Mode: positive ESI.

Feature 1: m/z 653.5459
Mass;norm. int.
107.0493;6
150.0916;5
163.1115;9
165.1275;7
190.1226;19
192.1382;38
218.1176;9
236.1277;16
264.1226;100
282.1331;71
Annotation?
Formula candidates: C38H73N2O6+, score 0.62. Assuming C38H73N2O6+: assigned ions: 282.1331 C14H20NO5+, 264.1226 C14H18NO4+, 236.1277 C13H18NO3+, 218.1176 C13H16NO2+, 192.1382 C12H18NO+, 190.1226 C12H16NO+, 165.1275 C11H17O+, 163.1115 C11H15O+, 150.0916 C9H12NO+, 107.0493 C7H7O+. RT = 6.7 min

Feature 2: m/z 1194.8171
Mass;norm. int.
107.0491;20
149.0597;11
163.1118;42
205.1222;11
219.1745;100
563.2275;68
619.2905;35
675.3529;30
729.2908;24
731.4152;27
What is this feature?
Likely Antioxidant 1010, CC(C)(C)c1cc(CCC(=O)OCC(COC(=O)CCc2cc(C(C)(C)C)c(O)c(C(C)(C)C)c2)(COC(=O)CCc2cc(C(C)(C)C)c(O)c(C(C)(C)C)c2)COC(=O)CCc2cc(C(C)(C)C)c(O)c(C(C)(C)C)c2)cc(C(C)(C)C)c1O (C73H108O12, [M+NH4]+). RT = 6.7 min.
Peak assignments: 731.4152 = C44H59O9+; 729.2908 = C41H45O12+; 675.3529 = C40H51O9+; 219.1745 = C15H23O+ from *Cc1cc(C(C)(C)C)c(O)c(C(C)(C)C)c1; 205.1222 = C13H17O2+; 163.1118 = C11H15O+; 149.0597 = C9H9O2+; 107.0491 = C7H7O+ hydroxybenzyl
Chance of each structure for C73H108O12 [M+NH4]+: Antioxidant 1010, CC(C)(C)c1cc(CCC(=O)OCC(COC(=O)CCc2cc(C(C)(C)C)c(O)c(C(C)(C)C)c2)(COC(=O)CCc2cc(C(C)(C)C)c(O)c(C(C)(C)C)c2)COC(=O)CCc2cc(C(C)(C)C)c(O)c(C(C)(C)C)c2)cc(C(C)(C)C)c1O 0.85; not listed 0.15

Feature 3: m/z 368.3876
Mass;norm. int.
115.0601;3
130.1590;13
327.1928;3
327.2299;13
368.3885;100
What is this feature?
Composition C24H50NO+; not identified further. A better scan would help confirm this. RT = 6.7 min

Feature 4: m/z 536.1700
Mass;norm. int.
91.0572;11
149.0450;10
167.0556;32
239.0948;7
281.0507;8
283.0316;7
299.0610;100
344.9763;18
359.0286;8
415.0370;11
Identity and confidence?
Reads as siloxane background ion. RT = 6.7 min

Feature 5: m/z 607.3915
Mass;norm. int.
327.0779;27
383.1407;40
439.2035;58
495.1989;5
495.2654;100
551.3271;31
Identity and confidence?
Likely formula C38H55O4P ([M+H]+, ion C38H56O4P+). RT = 6.8 min.
Peak assignments: 551.3271 = C34H48O4P+ (C4H8 lost); 495.2654 = C30H40O4P+; 439.2035 = C26H32O4P+; 383.1407 = C22H24O4P+; 327.0779 = C18H16O4P+
Chance of each structure for C38H55O4P [M+H]+: CC(C)(C)c1ccc(OP(=O)(Oc2ccc(C(C)(C)C)cc2C(C)(C)C)Oc2ccc(C(C)(C)C)cc2C(C)(C)C)cc1 (in silico) 0.16; (2-tert-butylphenyl) bis(2,4-ditert-butylphenyl) phosphate, CC(C)(C)c1ccc(OP(=O)(Oc2ccccc2C(C)(C)C)Oc2ccc(C(C)(C)C)cc2C(C)(C)C)c(C(C)(C)C)c1 0.04; not listed 0.80

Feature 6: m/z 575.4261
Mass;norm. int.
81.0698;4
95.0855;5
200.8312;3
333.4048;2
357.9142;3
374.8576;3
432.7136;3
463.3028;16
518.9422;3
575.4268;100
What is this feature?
Likely formula C33H60O6 ([M+Na]+, ion C33H60NaO6+). Another ion of the same compound would help confirm this. RT = 6.9 min.
Peak assignments: 575.4268 = precursor; 463.3028 = C25H44NaO6+; 95.0855 = C7H11+; 81.0698 = C6H9+

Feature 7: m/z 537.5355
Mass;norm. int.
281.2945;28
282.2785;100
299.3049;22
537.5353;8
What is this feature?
[M+H]+ of C34H68N2O2; probably N-[2-(hexadecanoylamino)ethyl]hexadecanamide, CCCCCCCCCCCCCCCC(=O)NCCNC(=O)CCCCCCCCCCCCCCC or a near isomer. Likely class: Fatty Acyls. RT = 6.9 min.
Peak assignments: 537.5353 = precursor; 299.3049 = C18H39N2O+; 282.2785 = C18H36NO+; 281.2945 = C18H37N2+
Chance of each structure for C34H68N2O2 [M+H]+: N-[2-(hexadecanoylamino)ethyl]hexadecanamide, CCCCCCCCCCCCCCCC(=O)NCCNC(=O)CCCCCCCCCCCCCCC 0.73; 2-hexyl-N-[2-(2-hexyldecanoylamino)ethyl]decanamide, CCCCCCCCC(CCCCCC)C(=O)NCCNC(=O)C(CCCCCC)CCCCCCCC 0.04; not listed 0.23

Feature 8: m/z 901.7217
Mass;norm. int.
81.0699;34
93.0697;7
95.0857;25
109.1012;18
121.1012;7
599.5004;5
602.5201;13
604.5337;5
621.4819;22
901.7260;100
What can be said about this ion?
Ion formula probably C57H98NaO6+. RT = 6.9 min.
Peak assignments: 901.7260 = precursor; 599.5004 = C37H68NaO4+; 121.1012 = C9H13+; 109.1012 = C8H13+; 95.0857 = C7H11+; 93.0697 = C7H9+; 81.0699 = C6H9+

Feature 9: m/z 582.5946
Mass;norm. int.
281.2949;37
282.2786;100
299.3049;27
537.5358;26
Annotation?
Tentatively N-[2-(hexadecanoylamino)ethyl]octadecanamide, CCCCCCCCCCCCCCCCCC(=O)NCCNC(=O)CCCCCCCCCCCCCCC or a related isomer (C36H72N2O2, [M+NH4]+). RT = 6.9 min.
Peak assignments: 537.5358 = C34H69N2O2+ (C2H7N lost); 299.3049 = C18H39N2O+; 282.2786 = C18H36NO+; 281.2949 = C18H37N2+
Chance of each structure for C36H72N2O2 [M+NH4]+: N-[2-(hexadecanoylamino)ethyl]octadecanamide, CCCCCCCCCCCCCCCCCC(=O)NCCNC(=O)CCCCCCCCCCCCCCC 0.65; not listed 0.35

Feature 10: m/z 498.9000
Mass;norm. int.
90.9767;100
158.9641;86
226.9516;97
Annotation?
Reads as salt cluster ion (C7H3O10F6Na6+). RT = 6.9 min

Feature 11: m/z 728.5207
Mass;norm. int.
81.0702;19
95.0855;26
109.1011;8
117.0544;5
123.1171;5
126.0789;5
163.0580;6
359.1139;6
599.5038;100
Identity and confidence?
Tentatively CCCCCC=CCC=CCCCCCCCC(=O)OCC(COP(=O)(O)OC)OC(=O)CCCCCCCC=CCC=CCCCCC or a related isomer (C40H71O8P, [M+NH4]+). A better scan would help confirm this. RT = 7.0 min.
Peak assignments: 599.5038 = C39H67O4+; 123.1171 = C9H15+; 117.0544 = C5H9O3+; 109.1011 = C8H13+; 95.0855 = C7H11+; 81.0702 = C6H9+
Chance of each structure for C40H71O8P [M+NH4]+: CCCCCC=CCC=CCCCCCCCC(=O)OCC(COP(=O)(O)OC)OC(=O)CCCCCCCC=CCC=CCCCCC 0.63; not listed 0.37

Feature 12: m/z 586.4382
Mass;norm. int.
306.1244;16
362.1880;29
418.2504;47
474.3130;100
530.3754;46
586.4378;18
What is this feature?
Likely formula C36H60NO3P ([M+H]+, ion C36H61NO3P+). RT = 7.0 min.
Peak assignments: 586.4378 = precursor; 530.3754 = C32H53NO3P+ (C4H8 lost); 474.3130 = C28H45NO3P+; 418.2504 = C24H37NO3P+; 362.1880 = C20H29NO3P+; 306.1244 = C16H21NO3P+
Chance of each structure for C36H60NO3P [M+H]+: CCCCN(CCCC)P(=O)(Oc1ccc(C(C)(C)C)cc1C(C)(C)C)Oc1ccc(C(C)(C)C)cc1C(C)(C)C (in silico) 0.11; CC(C)(C)c1cc(C(C)(C)C)c(OP(N)(=O)Oc2c(C(C)(C)C)cc(C(C)(C)C)cc2C(C)(C)C)c(C(C)(C)C)c1 (in silico) 0.03; not listed 0.86

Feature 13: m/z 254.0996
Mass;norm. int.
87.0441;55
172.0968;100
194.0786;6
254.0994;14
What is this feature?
Tentatively 2-[acetyl(2-acetyloxyethyl)amino]ethyl acetate, CC(=O)OCCN(CCOC(C)=O)C(C)=O (C10H17NO5, [M+Na]+). Likely class: Carboxylic acids and derivatives. RT = 7.0 min.
Peak assignments: 254.0994 = precursor; 194.0786 = C8H13NNaO3+ (C2H4O2 lost); 172.0968 = C8H14NO3+ (C2H3NaO2 lost); 87.0441 = C4H7O2+
Chance of each structure for C10H17NO5 [M+Na]+: 2-[acetyl(2-acetyloxyethyl)amino]ethyl acetate, CC(=O)OCCN(CCOC(C)=O)C(C)=O 0.65; not listed 0.35

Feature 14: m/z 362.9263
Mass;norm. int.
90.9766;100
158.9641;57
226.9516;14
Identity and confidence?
Reads as salt cluster ion (C5H5O10Na6+). RT = 7.0 min

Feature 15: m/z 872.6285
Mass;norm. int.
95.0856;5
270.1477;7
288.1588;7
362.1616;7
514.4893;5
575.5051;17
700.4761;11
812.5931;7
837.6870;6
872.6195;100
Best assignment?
By mass alone: 95.0856 C7H11+. RT = 7.0 min

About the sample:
MS platform: Q-Exactive
Run type: blank
Title: Corn Time Laps II
Keywords: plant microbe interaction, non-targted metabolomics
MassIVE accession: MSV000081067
